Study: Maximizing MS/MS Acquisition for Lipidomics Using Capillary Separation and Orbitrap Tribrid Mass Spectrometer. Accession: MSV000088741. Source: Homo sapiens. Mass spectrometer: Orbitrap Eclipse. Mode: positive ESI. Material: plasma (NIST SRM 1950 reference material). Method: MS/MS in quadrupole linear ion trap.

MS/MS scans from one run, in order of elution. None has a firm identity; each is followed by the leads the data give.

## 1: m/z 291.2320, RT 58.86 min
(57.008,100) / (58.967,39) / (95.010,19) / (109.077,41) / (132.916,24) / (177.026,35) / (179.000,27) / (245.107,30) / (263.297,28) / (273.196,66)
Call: Unknown.

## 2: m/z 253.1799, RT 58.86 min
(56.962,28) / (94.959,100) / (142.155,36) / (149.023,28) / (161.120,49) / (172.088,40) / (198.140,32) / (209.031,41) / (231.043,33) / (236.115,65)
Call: Tentative composition C15H25O3+. Some main peaks are unassigned, so the spectrum may be mixed.

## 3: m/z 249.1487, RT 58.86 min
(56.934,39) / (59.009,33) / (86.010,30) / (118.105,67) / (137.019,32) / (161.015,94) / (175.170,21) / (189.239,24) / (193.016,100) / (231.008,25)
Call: Tentative composition C15H21O3+. Some main peaks are unassigned, so the spectrum may be mixed.

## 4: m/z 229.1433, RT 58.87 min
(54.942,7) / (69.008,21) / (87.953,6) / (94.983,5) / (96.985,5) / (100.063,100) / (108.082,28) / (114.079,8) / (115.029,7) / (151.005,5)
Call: Tentative composition C12H21O4+. A better scan would help confirm this. Some main peaks are unassigned, so the spectrum may be mixed.

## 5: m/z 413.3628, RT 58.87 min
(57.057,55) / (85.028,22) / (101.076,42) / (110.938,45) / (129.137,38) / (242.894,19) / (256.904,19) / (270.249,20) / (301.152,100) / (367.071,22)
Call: Unknown.

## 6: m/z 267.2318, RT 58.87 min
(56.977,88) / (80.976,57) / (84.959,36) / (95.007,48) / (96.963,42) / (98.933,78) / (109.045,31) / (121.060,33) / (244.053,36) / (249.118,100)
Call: Tentative composition C17H31O2+. Some main peaks are unassigned, so the spectrum may be mixed.

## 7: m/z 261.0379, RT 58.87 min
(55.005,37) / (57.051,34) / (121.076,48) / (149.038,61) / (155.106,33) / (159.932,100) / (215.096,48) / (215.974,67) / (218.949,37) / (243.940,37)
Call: Not annotated.

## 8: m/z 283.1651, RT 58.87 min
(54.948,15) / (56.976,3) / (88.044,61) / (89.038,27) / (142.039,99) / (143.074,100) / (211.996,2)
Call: Tentative composition C14H23N2O4+. A better scan would help confirm this. Some main peaks are unassigned, so the spectrum may be mixed.

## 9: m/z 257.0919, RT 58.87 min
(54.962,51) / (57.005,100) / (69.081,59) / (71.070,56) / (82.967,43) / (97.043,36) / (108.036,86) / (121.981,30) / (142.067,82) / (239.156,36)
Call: No annotation.

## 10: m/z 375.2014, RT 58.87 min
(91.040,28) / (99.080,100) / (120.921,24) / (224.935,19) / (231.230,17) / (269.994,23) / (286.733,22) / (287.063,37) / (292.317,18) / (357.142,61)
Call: Tentative composition C18H31O8+. Some main peaks are unassigned, so the spectrum may be mixed.

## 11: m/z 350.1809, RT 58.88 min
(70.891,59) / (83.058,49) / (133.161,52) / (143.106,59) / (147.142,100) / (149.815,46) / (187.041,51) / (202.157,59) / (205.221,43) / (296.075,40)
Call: No annotation.

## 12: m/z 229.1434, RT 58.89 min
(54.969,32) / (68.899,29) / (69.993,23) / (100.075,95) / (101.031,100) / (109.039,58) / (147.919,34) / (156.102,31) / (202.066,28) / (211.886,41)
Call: Tentative composition C12H21O4+. A better scan would help confirm this. Some main peaks are unassigned, so the spectrum may be mixed.

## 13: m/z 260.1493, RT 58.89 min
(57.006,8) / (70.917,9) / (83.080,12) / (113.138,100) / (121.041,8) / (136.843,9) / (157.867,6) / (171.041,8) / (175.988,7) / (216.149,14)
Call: Tentative composition C12H22NO5+. Some main peaks are unassigned, so the spectrum may be mixed.

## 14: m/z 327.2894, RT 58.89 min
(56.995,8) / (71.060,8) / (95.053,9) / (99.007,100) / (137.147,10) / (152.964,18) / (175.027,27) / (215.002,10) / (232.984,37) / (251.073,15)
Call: Not annotated.

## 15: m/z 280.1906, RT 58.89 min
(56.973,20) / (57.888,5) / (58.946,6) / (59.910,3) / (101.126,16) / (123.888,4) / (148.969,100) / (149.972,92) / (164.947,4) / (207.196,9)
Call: Tentative composition C16H26NO3+. Some main peaks are unassigned, so the spectrum may be mixed.

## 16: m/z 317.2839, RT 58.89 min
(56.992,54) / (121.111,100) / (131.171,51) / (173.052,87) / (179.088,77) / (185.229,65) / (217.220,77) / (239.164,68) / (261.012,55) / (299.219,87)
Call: Unassigned.

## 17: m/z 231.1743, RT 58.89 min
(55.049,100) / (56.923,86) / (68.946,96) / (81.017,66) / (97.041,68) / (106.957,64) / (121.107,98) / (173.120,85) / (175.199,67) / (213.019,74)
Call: Unknown.

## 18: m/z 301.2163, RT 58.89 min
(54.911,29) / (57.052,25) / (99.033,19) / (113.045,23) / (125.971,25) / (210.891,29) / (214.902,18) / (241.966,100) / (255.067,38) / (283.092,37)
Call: Tentative composition C20H29O2+. Some main peaks are unassigned, so the spectrum may be mixed.

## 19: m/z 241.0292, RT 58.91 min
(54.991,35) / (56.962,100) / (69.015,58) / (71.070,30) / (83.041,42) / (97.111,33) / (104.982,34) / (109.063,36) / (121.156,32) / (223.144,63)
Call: Unknown.

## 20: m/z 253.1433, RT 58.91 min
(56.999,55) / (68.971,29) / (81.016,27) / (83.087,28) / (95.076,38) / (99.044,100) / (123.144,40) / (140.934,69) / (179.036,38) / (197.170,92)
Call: Tentative composition C14H21O4+. Some main peaks are unassigned, so the spectrum may be mixed.

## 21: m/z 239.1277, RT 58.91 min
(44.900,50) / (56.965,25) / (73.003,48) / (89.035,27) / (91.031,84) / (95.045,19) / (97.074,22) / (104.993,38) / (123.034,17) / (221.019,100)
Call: Tentative composition C13H19O4+. A better scan would help confirm this. Some main peaks are unassigned, so the spectrum may be mixed.

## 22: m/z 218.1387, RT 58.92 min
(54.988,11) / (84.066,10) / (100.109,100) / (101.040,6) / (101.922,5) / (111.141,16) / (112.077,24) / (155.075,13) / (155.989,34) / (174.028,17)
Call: Tentative composition C10H20NO4+. Some main peaks are unassigned, so the spectrum may be mixed.

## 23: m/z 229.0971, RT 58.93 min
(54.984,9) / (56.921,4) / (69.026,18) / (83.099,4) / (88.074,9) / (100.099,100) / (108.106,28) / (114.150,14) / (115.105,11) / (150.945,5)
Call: Tentative composition C13H13N2O2+.

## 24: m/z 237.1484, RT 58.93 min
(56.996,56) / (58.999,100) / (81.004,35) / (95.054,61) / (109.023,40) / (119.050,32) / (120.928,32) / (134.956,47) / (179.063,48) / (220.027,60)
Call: Tentative composition C14H21O3+. Some main peaks are unassigned, so the spectrum may be mixed.

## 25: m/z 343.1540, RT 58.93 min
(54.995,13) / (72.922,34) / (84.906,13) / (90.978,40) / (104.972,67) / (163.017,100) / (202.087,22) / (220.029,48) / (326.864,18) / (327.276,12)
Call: Tentative composition C20H23O5+. Some main peaks are unassigned, so the spectrum may be mixed.

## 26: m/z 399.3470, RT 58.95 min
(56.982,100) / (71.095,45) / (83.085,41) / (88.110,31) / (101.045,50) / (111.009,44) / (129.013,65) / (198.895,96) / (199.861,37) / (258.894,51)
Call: Tentative composition C24H47O4+. Some main peaks are unassigned, so the spectrum may be mixed.

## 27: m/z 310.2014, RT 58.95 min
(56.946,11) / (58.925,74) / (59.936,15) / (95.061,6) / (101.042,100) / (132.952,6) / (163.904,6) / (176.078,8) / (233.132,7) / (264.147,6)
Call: The ion is C17H28NO4+. A better scan would help confirm this. Some main peaks are unassigned, so the spectrum may be mixed.

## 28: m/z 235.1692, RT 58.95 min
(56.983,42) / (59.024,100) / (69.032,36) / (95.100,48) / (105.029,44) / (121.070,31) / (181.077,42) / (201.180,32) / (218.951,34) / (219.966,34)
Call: Tentative composition C15H23O2+. Some main peaks are unassigned, so the spectrum may be mixed.

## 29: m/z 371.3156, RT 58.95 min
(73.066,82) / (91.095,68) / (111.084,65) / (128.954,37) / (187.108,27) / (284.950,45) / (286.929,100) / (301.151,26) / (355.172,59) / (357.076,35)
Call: Tentative composition C22H43O4+. A better scan would help confirm this. Some main peaks are unassigned, so the spectrum may be mixed.

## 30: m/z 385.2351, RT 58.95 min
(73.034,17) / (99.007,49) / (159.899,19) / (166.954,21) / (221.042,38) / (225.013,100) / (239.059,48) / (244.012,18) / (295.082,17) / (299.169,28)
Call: The ion is C22H34NaO4+. This ion alone may not settle the call. Some main peaks are unassigned, so the spectrum may be mixed.

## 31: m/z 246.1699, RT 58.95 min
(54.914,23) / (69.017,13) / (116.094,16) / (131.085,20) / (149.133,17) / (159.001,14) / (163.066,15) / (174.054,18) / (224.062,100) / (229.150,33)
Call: Tentative composition C12H24NO4+. Some main peaks are unassigned, so the spectrum may be mixed.

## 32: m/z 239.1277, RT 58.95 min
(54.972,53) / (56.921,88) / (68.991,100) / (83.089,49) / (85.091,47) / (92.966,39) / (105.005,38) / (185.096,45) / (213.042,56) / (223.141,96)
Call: Tentative composition C13H19O4+. A better scan would help confirm this. Some main peaks are unassigned, so the spectrum may be mixed.

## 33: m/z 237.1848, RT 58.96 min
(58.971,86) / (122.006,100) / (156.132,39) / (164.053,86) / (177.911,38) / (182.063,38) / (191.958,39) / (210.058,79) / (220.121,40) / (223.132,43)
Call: Tentative composition C15H25O2+. Some main peaks are unassigned, so the spectrum may be mixed.

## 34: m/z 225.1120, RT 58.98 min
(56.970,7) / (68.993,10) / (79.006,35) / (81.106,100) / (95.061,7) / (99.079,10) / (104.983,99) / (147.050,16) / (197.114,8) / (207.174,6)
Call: The ion is C12H17O4+. A better scan would help confirm this.
